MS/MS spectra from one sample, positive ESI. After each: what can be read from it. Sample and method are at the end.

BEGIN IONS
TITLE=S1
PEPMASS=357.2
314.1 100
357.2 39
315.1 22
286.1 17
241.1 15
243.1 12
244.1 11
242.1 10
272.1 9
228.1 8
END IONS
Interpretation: Ion formula probably C20H25N2O4+. This scan alone may not settle the call. Eluted at 132 s.

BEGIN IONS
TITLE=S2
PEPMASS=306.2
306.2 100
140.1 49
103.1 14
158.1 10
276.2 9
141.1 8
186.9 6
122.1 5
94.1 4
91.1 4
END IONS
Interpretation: [M+H]+ of C17H23NO4; best candidate, uncertain: Anisodamine, CN1C2CC(OC(=O)C(CO)c3ccccc3)CC1C(O)C2. Eluted at 118 s.
Possible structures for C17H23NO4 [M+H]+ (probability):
  Anisodamine, CN1C2CC(OC(=O)C(CO)c3ccccc3)CC1C(O)C2 0.58
  none of these 0.42

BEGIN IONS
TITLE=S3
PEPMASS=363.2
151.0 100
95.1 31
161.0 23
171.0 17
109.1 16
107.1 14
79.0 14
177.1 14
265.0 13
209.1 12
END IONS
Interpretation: Ion formula probably C24H24N2Na+. This ion alone may not settle the call. Eluted at 200 s.

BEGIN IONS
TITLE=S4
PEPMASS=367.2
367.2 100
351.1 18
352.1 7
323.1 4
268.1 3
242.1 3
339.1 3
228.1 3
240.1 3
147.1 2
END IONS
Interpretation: Reads as metal adduct ion. Eluted at 160 s.

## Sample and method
MS platform: Maxis II HD Bruker q-TOF
Preparation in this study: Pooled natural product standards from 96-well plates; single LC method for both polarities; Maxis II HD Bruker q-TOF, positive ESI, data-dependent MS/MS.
Sample: run type: standard
Study: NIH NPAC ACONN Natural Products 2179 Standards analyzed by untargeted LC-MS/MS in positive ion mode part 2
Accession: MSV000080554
